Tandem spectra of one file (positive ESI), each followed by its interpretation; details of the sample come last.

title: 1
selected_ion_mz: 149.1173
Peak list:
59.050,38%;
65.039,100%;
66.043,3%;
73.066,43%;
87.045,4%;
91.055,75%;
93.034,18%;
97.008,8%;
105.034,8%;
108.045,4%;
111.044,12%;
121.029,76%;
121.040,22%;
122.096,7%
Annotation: Tentative composition C7H17O3+. Eluted at 223 s.

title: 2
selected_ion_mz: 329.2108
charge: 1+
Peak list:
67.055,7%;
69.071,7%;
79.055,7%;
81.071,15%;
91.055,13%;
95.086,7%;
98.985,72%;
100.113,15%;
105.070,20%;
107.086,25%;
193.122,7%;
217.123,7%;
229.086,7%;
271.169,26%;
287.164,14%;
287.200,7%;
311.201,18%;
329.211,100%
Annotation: C21H29O3+; most likely C21H28O3 as [M+H]+. No structure assigned. Likely class: Benzopyrans. Eluted at 224 s.
Ranked candidates for C21H28O3 [M+H]+: CCCCCc1cc(O)c2c(c1)OC(C)(C)C1=C2CC(C)CC1=O (0.11); CCCCCc1cc(O)c2c(c1)OC(C)(C)C1=C2C(=O)C(C)CC1 (0.05); something else (0.84)
Peak assignments: 67.055 = C5H7+; 69.071 = C5H9+; 79.055 = C6H7+; 81.071 = C6H9+; 91.055 = C7H7+; 95.086 = C7H11+; 105.070 = C8H9+; 107.086 = C8H11+; 193.122 = C12H17O2+; 217.123 = C14H17O2+; 229.086 = C14H13O3+; 271.169 = C18H23O2+ (C3H6O lost); 287.164 = C18H23O3+ (C3H6 lost); 311.201 = C21H27O2+ (H2O lost); 329.211 = C21H29O3+ (precursor)

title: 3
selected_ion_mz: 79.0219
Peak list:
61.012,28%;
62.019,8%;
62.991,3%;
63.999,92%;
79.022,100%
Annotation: Tentative composition C2H7OS+. Eluted at 219 s.
Ranked candidates for C2H6OS [M+H]+: Dimethyl sulfoxide, C[S+](C)[O-] (0.31); 2-Mercaptoethanol, OCCS (0.04); something else (0.65)
Peak assignments: 61.012 = C2H5S+ (H2O lost); 79.022 = C2H7OS+ (precursor)

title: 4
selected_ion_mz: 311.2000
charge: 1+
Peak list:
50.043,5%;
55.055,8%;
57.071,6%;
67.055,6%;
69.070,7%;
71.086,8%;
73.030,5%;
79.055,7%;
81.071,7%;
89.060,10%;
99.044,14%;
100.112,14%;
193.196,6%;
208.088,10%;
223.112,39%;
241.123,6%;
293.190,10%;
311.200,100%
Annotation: Tentatively Cannabinol, CCCCCc1cc(O)c2c(c1)OC(C)(C)c1ccc(C)cc1-2 or a related isomer (C21H26O2, [M+H]+). Eluted at 226 s.
Ranked candidates for C21H26O2 [M+H]+: Cannabinol, CCCCCc1cc(O)c2c(c1)OC(C)(C)c1ccc(C)cc1-2 (0.23); 2,4,6-trimethyl-3-pentyl-6H-benzo[c]chromen-1-ol, CCCCCc1c(C)c(O)c2c(c1C)OC(C)c1ccccc1-2 (0.11); Cannabinodiol, C=C(C)c1ccc(C)cc1-c1c(O)cc(CCCCC)cc1O (0.06); 6,9,9-trimethyl-3-pentylxanthen-1-ol, CCCCCc1cc(O)c2c(c1)Oc1cc(C)ccc1C2(C)C (0.05); something else (0.55)
Peak assignments: 55.055 = C4H7+; 57.071 = C4H9+; 67.055 = C5H7+; 69.070 = C5H9+; 71.086 = C5H11+; 73.030 = C3H5O2+; 79.055 = C6H7+; 81.071 = C6H9+; 99.044 = C5H7O2+; 208.088 = C15H12O+•; 223.112 = C16H15O+ (C5H12O lost); 241.123 = C16H17O2+ (C5H10 lost); 293.190 = C21H25O+ (H2O lost); 311.200 = C21H27O2+ (precursor)

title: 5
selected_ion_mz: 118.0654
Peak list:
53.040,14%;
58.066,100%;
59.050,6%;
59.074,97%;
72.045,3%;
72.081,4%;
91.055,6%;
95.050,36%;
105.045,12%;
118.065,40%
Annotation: Composition C8H8N+; not identified further. Eluted at 221 s.

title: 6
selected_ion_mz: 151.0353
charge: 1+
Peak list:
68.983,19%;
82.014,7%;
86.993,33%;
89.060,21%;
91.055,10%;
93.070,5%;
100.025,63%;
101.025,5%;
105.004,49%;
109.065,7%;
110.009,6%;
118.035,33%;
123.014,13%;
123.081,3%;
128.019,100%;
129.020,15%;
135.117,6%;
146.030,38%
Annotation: Probably not a sample metabolite as such: magnesium adduct ion, MgC5H7N2O2+. Eluted at 226 s.

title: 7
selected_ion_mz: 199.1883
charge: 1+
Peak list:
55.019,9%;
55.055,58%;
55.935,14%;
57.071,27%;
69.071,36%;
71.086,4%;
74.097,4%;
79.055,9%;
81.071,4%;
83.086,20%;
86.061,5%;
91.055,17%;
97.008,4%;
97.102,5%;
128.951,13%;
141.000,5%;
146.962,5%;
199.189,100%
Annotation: Composition C12H24NO+; not identified further. What was isolated is the M+1 isotope of that ion. Eluted at 228 s.

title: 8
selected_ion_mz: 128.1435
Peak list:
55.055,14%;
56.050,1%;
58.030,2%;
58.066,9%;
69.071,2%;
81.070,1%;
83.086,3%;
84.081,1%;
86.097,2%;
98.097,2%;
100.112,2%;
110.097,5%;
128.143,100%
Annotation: C8H18N+; most likely C8H17N as [M+H]+. No structure assigned. Eluted at 221 s.
Ranked candidates for C8H17N [M+H]+: N-ethylhex-2-en-1-amine, CCCC=CCNCC (0.21); N-Ethyl-hexahydro-1H-azepine, CCN1CCCCCC1 (0.05); N-Ethylcyclohexylamine, CCNC1CCCCC1 (0.03); something else (0.71)
Peak assignments: 55.055 = C4H7+ (C4H11N lost); 56.050 = C3H6N+ (C5H12 lost); 58.066 = C3H8N+ (C5H10 lost); 69.071 = C5H9+ (C3H9N lost); 83.086 = C6H11+ (C2H7N lost); 84.081 = C5H10N+ (C3H8 lost); 86.097 = C5H12N+ (C3H6 lost); 98.097 = C6H12N+ (C2H6 lost); 100.112 = C6H14N+ (C2H4 lost); 128.143 = C8H18N+ (precursor)

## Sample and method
Species named by the depositors: Water
Study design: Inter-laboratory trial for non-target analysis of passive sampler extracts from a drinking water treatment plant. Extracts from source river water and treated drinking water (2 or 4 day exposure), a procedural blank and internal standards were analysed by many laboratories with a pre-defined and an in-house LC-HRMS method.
Material: drinking water passive sampler extract
Method: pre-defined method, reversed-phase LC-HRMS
